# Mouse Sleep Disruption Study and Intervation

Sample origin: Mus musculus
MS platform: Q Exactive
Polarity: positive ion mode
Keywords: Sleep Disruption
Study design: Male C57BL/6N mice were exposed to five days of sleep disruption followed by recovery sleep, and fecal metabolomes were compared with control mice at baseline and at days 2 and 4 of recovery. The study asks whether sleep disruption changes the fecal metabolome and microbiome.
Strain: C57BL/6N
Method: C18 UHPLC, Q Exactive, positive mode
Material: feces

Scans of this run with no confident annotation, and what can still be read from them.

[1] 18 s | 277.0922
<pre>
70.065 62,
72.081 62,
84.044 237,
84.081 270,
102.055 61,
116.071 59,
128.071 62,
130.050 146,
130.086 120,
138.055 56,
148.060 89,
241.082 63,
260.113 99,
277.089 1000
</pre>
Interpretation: By mass alone: 130.050 C5H8NO3+, 116.071 C5H10NO2+, 102.055 C4H8NO2+, 84.081 C5H10N+, 84.044 C4H6NO+, 72.081 C4H10N+, 70.065 C4H8N+. Tentative formulas, best first: C12H13N4O4+ 0.15. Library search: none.

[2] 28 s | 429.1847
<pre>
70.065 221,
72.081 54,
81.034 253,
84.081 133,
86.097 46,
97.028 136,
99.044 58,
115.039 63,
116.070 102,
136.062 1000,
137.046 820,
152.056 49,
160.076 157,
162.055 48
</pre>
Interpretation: Tentative composition C19H29N2O9+. This ion alone may not settle the call.

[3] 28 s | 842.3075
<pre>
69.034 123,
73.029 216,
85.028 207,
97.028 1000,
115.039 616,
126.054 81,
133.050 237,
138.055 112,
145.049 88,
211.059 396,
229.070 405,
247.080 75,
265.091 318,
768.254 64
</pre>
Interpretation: By mass alone: 115.039 C5H7O3+, 85.028 C4H5O2+, 73.029 C3H5O2+. Formula: undetermined. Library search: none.

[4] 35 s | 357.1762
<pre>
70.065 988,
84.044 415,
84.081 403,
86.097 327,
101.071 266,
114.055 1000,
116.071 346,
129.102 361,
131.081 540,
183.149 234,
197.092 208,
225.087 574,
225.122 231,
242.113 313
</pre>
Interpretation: Tentative composition C15H25N4O6+. This ion alone may not settle the call.
Annotated peaks: m/z 70.065 C4H8N+; m/z 84.044 C4H6NO+; m/z 84.081 C5H10N+; m/z 86.097 C5H12N+; m/z 101.071 C4H9N2O+; m/z 114.055 C5H8NO2+; m/z 116.071 C5H10NO2+; m/z 129.102 C6H13N2O+; m/z 131.081 C5H11N2O2+; m/z 183.149 C10H19N2O+; m/z 197.092 C9H13N2O3+; m/z 225.087 C10H13N2O4+; m/z 225.122 C11H17N2O3+; m/z 242.113 C10H16N3O4+

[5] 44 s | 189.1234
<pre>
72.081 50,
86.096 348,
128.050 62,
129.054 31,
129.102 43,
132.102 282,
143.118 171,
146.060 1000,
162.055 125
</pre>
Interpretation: Likely formula C8H16N2O3 ([M+H]+, ion C8H17N2O3+). Some main peaks are unassigned, so the spectrum may be mixed.

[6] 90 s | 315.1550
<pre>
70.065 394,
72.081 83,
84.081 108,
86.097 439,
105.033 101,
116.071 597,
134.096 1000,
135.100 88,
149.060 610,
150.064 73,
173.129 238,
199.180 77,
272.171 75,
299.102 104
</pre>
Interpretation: Likely formula C14H22N2O6 ([M+H]+, ion C14H23N2O6+).
Annotated peaks: m/z 70.065 C4H8N+; m/z 72.081 C4H10N+; m/z 84.081 C5H10N+; m/z 86.097 C5H12N+; m/z 105.033 C7H5O+; m/z 116.071 C5H10NO2+; m/z 134.096 C9H12N+; m/z 149.060 C9H9O2+; m/z 173.129 C8H17N2O2+; m/z 199.180 C11H23N2O+

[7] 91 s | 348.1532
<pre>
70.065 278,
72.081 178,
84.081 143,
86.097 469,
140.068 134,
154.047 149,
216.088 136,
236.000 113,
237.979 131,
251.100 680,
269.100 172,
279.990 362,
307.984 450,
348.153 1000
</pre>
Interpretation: Tentative composition C15H23N3NaO5+. This ion alone may not settle the call.
Annotated peaks: m/z 70.065 C4H8N+; m/z 72.081 C4H10N+; m/z 84.081 C5H10N+; m/z 86.097 C5H12N+; m/z 140.068 C5H11NNaO2+; m/z 154.047 C5H9NNaO3+; m/z 216.088 C9H14NO5+; m/z 251.100 C10H16N2NaO4+ loss of C5H7NO; m/z 348.153 C15H23N3NaO5+ precursor

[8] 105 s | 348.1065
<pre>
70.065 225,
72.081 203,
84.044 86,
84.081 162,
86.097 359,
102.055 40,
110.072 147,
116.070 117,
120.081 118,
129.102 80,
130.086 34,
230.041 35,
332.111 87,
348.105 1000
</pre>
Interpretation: Tentative formulas, best first: C17H18NO7+ 0.74. If C17H18NO7+: peaks explained: 130.086 C6H12NO2+, 120.081 C8H10N+, 116.070 C5H10NO2+, 102.055 C4H8NO2+, 86.097 C5H12N+, 84.081 C5H10N+, 84.044 C4H6NO+, 72.081 C4H10N+, 70.065 C4H8N+. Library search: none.

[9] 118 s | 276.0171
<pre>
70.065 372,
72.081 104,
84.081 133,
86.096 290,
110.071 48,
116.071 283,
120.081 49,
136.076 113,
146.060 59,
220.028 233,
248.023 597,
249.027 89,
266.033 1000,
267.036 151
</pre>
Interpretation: Losses from the precursor: CO to 248.023. By mass alone: 72.081 C4H10N+, 70.065 C4H8N+. Formula: undetermined. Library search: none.

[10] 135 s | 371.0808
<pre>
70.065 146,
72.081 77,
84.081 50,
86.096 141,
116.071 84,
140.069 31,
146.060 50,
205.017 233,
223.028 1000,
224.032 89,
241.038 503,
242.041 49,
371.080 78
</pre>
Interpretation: Likely metal adduct ion.

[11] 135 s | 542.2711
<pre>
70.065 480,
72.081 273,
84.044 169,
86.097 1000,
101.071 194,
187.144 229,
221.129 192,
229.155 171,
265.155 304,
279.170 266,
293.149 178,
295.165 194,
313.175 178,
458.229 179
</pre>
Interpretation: Likely formula C25H39N3O10 ([M+H]+, ion C25H40N3O10+). Class: Carboxylic acids and derivatives.
Structure candidates for C25H39N3O10 [M+H]+, most likely first: CCC(C)C(NC(=O)C(NCC(=O)C(O)C(O)C(O)CO)C(C)O)C(=O)NC(Cc1ccccc1)C(=O)O (in silico) (17%); not listed (83%)
Annotated peaks: m/z 70.065 C4H8N+; m/z 72.081 C4H10N+; m/z 84.044 C4H6NO+; m/z 86.097 C5H12N+; m/z 101.071 C4H9N2O+; m/z 187.144 C9H19N2O2+; m/z 221.129 C12H17N2O2+; m/z 229.155 C11H21N2O3+; m/z 265.155 C14H21N2O3+; m/z 279.170 C15H23N2O3+; m/z 293.149 C15H21N2O4+; m/z 295.165 C15H23N2O4+; m/z 313.175 C15H25N2O5+; m/z 458.229 C24H32N3O6+ loss of CH8O4

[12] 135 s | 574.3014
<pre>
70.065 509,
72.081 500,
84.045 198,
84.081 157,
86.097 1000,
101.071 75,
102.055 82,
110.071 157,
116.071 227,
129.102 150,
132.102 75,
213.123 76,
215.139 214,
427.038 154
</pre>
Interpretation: By mass alone: 116.071 C5H10NO2+, 102.055 C4H8NO2+, 101.071 C4H9N2O+, 86.097 C5H12N+, 84.081 C5H10N+, 84.045 C4H6NO+, 72.081 C4H10N+, 70.065 C4H8N+. Formula: undetermined. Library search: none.

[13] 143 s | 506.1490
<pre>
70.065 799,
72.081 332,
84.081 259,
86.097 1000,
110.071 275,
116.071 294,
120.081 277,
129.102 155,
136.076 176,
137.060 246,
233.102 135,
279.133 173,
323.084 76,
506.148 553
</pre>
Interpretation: By mass alone: 120.081 C8H10N+, 116.071 C5H10NO2+, 86.097 C5H12N+, 84.081 C5H10N+, 72.081 C4H10N+, 70.065 C4H8N+. Formula: undetermined. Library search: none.

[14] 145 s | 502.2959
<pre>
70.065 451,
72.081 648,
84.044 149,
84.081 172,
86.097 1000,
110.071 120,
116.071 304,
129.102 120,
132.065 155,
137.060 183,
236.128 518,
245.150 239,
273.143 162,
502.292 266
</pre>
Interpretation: By mass alone: 132.065 C5H10NO3+, 116.071 C5H10NO2+, 86.097 C5H12N+, 84.081 C5H10N+, 84.044 C4H6NO+, 72.081 C4H10N+, 70.065 C4H8N+. Formula: undetermined. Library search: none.

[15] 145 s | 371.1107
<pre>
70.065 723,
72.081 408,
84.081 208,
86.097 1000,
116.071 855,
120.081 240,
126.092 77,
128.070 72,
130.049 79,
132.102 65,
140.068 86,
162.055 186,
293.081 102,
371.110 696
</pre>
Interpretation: By mass alone: 130.049 C5H8NO3+, 120.081 C8H10N+, 116.071 C5H10NO2+, 86.097 C5H12N+, 84.081 C5H10N+, 72.081 C4H10N+, 70.065 C4H8N+. Formula: undetermined. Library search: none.

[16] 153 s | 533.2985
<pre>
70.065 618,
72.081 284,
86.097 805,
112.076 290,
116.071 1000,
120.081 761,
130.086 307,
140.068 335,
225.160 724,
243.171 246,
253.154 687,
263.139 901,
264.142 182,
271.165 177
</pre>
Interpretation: Likely formula C27H40N4O7 ([M+H]+, ion C27H41N4O7+). This scan alone may not settle the call.
Annotated peaks: m/z 70.065 C4H8N+; m/z 72.081 C4H10N+; m/z 86.097 C5H12N+; m/z 112.076 C6H10NO+; m/z 116.071 C5H10NO2+; m/z 120.081 C8H10N+; m/z 130.086 C6H12NO2+; m/z 140.068 C5H8N4O+•; m/z 225.160 C12H21N2O2+; m/z 243.171 C12H23N2O3+; m/z 253.154 C13H21N2O3+; m/z 263.139 C14H19N2O3+; m/z 271.165 C13H23N2O4+

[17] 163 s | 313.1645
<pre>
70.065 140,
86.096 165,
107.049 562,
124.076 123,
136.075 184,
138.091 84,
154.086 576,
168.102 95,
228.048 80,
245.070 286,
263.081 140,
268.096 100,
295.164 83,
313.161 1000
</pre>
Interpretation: By mass alone: 86.096 C5H12N+, 70.065 C4H8N+. Formula: undetermined. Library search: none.

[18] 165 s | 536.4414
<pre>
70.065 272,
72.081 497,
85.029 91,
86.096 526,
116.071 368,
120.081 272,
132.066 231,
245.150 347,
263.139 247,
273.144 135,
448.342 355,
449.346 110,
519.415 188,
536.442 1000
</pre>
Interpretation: Likely formula C31H57N3O4 ([M+H]+, ion C31H58N3O4+).
Structure candidates for C31H57N3O4 [M+H]+, most likely first: CC(CCC(=O)NCCCNCCCCN)C1CCC2C3C(O)C(O)C4CC(O)CCC4(C)C3CCC12C (in silico) (9%); Spermidine-CA, CC(CCC(=O)NCCCNCCCCN)C1CCC2C3C(O)CC4CC(O)CCC4(C)C3CC(O)C12C (in silico) (3%); not listed (88%)
Annotated peaks: m/z 70.065 C4H8N+; m/z 72.081 C4H10N+; m/z 85.029 C4H5O2+; m/z 86.096 C5H12N+; m/z 116.071 C5H10NO2+; m/z 120.081 C8H10N+; m/z 132.066 C5H10NO3+; m/z 245.150 C11H21N2O4+; m/z 263.139 C14H19N2O3+; m/z 448.342 C27H46NO4+ loss of C4H12N2; m/z 519.415 C31H55N2O4+ loss of NH3; m/z 536.442 C31H58N3O4+ precursor

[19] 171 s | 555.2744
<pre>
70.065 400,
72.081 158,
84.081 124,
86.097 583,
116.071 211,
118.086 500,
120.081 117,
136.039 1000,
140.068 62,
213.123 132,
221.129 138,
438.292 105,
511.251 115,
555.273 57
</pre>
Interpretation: By mass alone: 120.081 C8H10N+, 118.086 C5H12NO2+, 116.071 C5H10NO2+, 86.097 C5H12N+, 84.081 C5H10N+, 72.081 C4H10N+, 70.065 C4H8N+. Formula: undetermined. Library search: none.

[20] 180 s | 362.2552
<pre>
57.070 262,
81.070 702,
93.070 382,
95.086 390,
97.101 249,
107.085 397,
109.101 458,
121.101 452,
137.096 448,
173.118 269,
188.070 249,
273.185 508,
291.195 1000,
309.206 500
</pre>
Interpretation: Tentatively delta14-9-PhytoF, CCC(O)C=CC(O)C1CC(O)C(CCCCCCCC(=O)O)O1 or a related isomer (C18H32O6, [M+NH4]+).
Structure candidates for C18H32O6 [M+NH4]+, most likely first: delta14-10-PhytoF, CCC(O)C=CC1OC(C(O)CCCCCCCC(=O)O)CC1O (13%); delta14-9-PhytoF, CCC(O)C=CC(O)C1CC(O)C(CCCCCCCC(=O)O)O1 (9%); delta10-13-PhytoF, CCC1OC(C(O)C=CC(O)CCCCCCCC(=O)O)CC1O (4%); FA 18:2+4O, CCC(O)C1CC(O)C(C=CC(O)CCCCCCCC(=O)O)O1 (4%); not listed (70%)
Annotated peaks: m/z 57.070 C4H9+; m/z 81.070 C6H9+; m/z 93.070 C7H9+; m/z 95.086 C7H11+; m/z 97.101 C7H13+; m/z 107.085 C8H11+; m/z 109.101 C8H13+; m/z 121.101 C9H13+; m/z 137.096 C9H13O+; m/z 173.118 C9H17O3+; m/z 273.185 C18H25O2+ loss of H11NO4; m/z 291.195 C18H27O3+ loss of H9NO3; m/z 309.206 C18H29O4+ loss of 2 H2O + NH3

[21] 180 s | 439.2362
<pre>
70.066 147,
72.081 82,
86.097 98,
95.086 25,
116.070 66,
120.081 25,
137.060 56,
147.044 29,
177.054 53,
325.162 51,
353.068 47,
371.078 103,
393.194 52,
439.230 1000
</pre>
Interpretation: Losses from the precursor: C2H6O to 393.194. By mass alone: 120.081 C8H10N+, 116.070 C5H10NO2+, 95.086 C7H11+, 86.097 C5H12N+, 72.081 C4H10N+, 70.066 C4H8N+. Formula: undetermined. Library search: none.

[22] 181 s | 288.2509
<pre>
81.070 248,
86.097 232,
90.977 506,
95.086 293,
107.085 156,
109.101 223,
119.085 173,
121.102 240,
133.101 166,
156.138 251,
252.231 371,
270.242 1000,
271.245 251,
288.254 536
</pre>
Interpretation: Likely formula C16H33NO3 ([M+H]+, ion C16H34NO3+).
Annotated peaks: m/z 81.070 C6H9+; m/z 86.097 C5H12N+; m/z 95.086 C7H11+; m/z 107.085 C8H11+; m/z 109.101 C8H13+; m/z 119.085 C9H11+; m/z 121.102 C9H13+; m/z 133.101 C10H13+; m/z 156.138 C9H18NO+; m/z 252.231 C16H30NO+ loss of 2 H2O; m/z 270.242 C16H32NO2+ loss of H2O; m/z 288.254 C16H34NO3+ precursor

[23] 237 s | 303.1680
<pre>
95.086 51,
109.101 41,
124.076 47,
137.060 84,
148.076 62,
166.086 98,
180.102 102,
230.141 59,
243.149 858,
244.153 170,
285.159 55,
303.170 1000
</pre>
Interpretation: Tentatively CCC1=C(C)C(=O)NC1=Cc1[nH]c(C)c(CCC(=O)O)c1C or a related isomer (C17H22N2O3, [M+H]+).
Structure candidates for C17H22N2O3 [M+H]+, most likely first: CCC1=C(C)C(=O)NC1=Cc1[nH]c(C)c(CCC(=O)O)c1C (29%); CCC1=C(CC)C(=Cc2[nH]cc(CCC(=O)O)c2C)NC1=O (5%); CCC1=C(C)C(=O)NC1=Cc1cc(C)c(CCCC(=O)O)[nH]1 (4%); not listed (62%)
Annotated peaks: m/z 95.086 C7H11+; m/z 109.101 C8H13+; m/z 124.076 C7H10NO+; m/z 137.060 C8H9O2+; m/z 148.076 C9H10NO+; m/z 166.086 C9H12NO2+; m/z 180.102 C10H14NO2+; m/z 243.149 C15H19N2O+ loss of C2H4O2; m/z 285.159 C17H21N2O2+ loss of H2O; m/z 303.170 C17H23N2O3+ precursor

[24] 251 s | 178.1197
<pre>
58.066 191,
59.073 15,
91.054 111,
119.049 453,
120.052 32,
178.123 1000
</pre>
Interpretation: Likely formula C11H15NO ([M+H]+, ion C11H16NO+).
Annotated peaks: m/z 58.066 C3H8N+; m/z 91.054 C7H7+ loss of C4H9NO; m/z 119.049 C8H7O+ loss of C3H9N; m/z 178.123 C11H16NO+ precursor

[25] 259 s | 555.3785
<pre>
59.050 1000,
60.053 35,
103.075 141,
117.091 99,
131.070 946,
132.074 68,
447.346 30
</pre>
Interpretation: By mass alone: 59.050 C3H7O+. Tentative formulas, best first: C33H51N2O5+ 0.38. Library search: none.

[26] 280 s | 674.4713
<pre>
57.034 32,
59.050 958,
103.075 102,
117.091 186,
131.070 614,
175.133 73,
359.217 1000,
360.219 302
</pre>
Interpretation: By mass alone: 59.050 C3H7O+. Tentative formulas, best first: C36H69NO8P+ 0.23. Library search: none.

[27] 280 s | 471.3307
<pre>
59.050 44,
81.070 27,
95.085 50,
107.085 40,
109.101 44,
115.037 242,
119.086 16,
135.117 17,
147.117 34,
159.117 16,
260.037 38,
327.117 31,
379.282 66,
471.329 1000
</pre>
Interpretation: By mass alone: 159.117 C12H15+, 147.117 C11H15+, 135.117 C10H15+, 119.086 C9H11+, 109.101 C8H13+, 107.085 C8H11+, 95.085 C7H11+, 81.070 C6H9+, 59.050 C3H7O+. Formula: undetermined. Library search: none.

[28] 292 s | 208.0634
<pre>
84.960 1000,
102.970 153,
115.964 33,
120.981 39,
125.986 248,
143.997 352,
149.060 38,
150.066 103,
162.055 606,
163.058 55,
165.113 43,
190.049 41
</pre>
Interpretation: Reads as calcium adduct ion (CaC7H12N4O+).

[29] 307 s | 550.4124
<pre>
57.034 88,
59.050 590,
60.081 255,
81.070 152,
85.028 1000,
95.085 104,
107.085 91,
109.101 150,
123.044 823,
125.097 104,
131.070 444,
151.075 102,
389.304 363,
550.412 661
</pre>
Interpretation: Likely formula C32H55NO6 ([M+H]+, ion C32H56NO6+).
Structure candidates for C32H55NO6 [M+H]+, most likely first: C[N+](C)(C)CC(CC(=O)[O-])OC(=O)CCCCCCCCCCCCCCCCCCc1cc(O)cc(O)c1 (in silico) (23%); not listed (77%)
Annotated peaks: m/z 57.034 C3H5O+; m/z 59.050 C3H7O+; m/z 60.081 C3H10N+; m/z 81.070 C6H9+; m/z 85.028 C4H5O2+; m/z 95.085 C7H11+; m/z 107.085 C8H11+; m/z 109.101 C8H13+; m/z 123.044 C7H7O2+; m/z 125.097 C8H13O+; m/z 131.070 C6H11O3+; m/z 151.075 C9H11O2+; m/z 389.304 C25H41O3+; m/z 550.412 C32H56NO6+ precursor

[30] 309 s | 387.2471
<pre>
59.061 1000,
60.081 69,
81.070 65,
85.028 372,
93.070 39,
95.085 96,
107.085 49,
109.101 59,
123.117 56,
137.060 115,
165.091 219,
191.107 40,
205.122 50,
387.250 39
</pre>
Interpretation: By mass alone: 123.117 C9H15+, 109.101 C8H13+, 95.085 C7H11+, 85.028 C4H5O2+, 81.070 C6H9+, 60.081 C3H10N+, 59.061 C2H7N2+. Tentative formulas, best first: C19H35N2O6+ 0.21. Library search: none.
